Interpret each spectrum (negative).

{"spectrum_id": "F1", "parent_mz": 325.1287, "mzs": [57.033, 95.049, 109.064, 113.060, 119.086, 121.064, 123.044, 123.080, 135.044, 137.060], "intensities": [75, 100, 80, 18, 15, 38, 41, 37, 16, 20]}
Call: Ion formula probably C16H21O7-. This scan alone may not settle the call.

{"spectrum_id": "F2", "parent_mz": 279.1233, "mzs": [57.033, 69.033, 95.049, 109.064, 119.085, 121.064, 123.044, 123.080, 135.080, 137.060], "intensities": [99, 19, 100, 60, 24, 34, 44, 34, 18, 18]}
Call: Ion C15H19O5-, likely [M-H]- of C15H20O5; structure open.

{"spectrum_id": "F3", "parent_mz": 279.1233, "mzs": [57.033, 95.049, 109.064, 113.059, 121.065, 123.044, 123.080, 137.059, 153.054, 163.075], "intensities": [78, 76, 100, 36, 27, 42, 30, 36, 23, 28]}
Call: Ion C15H19O5-, likely [M-H]- of C15H20O5; structure open.

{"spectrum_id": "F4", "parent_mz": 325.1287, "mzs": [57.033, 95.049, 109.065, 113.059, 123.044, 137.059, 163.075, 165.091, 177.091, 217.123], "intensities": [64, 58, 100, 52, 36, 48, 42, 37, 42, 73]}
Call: Ion formula C16H21O7-; adduct and structure open.

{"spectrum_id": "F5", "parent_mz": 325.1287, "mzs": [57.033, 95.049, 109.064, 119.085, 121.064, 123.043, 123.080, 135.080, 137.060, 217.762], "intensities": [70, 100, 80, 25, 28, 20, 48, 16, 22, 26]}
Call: Ion formula probably C16H21O7-. This scan alone may not settle the call. Much of the strong signal is not assigned to this ion.

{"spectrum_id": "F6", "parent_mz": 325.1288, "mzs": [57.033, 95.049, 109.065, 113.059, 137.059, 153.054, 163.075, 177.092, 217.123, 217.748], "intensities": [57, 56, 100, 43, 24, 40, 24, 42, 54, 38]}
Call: Ion formula C16H21O7-; adduct and structure open.

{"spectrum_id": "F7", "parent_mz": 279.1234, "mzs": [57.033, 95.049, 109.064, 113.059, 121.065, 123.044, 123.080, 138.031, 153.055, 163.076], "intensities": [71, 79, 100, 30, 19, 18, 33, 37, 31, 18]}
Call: Ion C15H19O5-, likely [M-H]- of C15H20O5; structure open.

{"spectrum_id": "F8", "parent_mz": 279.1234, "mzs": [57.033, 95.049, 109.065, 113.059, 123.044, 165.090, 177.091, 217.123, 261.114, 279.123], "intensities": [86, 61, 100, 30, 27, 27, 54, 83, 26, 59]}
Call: Ion C15H19O5-, likely [M-H]- of C15H20O5; structure open.

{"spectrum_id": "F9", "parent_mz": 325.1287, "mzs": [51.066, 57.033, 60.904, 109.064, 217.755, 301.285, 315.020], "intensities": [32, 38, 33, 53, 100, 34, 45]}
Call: Ion formula probably C16H21O7-. This scan alone may not settle the call. Much of the strong signal is not assigned to this ion.

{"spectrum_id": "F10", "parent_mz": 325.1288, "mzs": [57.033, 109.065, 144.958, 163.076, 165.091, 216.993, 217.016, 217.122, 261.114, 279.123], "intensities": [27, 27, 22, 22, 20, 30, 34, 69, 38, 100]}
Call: Ion formula C16H21O7-; adduct and structure open.

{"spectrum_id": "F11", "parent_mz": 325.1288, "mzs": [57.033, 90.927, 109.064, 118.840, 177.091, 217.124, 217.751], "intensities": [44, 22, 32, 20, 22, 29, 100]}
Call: Ion formula probably C16H21O7-. Much of the strong signal is not assigned to this ion.

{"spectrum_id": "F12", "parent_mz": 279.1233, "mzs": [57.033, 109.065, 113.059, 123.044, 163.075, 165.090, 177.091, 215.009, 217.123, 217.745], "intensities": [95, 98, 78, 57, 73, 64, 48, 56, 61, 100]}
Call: Ion formula probably C15H19O5-.

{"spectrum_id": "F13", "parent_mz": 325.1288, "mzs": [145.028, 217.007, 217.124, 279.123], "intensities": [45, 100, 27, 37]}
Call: Ion formula C16H21O7-; adduct and structure open. Much of the strong signal is not assigned to this ion.

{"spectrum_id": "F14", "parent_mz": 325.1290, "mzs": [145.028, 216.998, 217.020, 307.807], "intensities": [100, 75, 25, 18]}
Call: Ion formula probably C16H21O7-. Much of the strong signal is not assigned to this ion.

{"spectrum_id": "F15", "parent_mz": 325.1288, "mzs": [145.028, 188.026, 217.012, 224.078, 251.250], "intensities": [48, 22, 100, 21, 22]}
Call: Ion formula probably C16H21O7-. This scan alone may not settle the call. Much of the strong signal is not assigned to this ion.
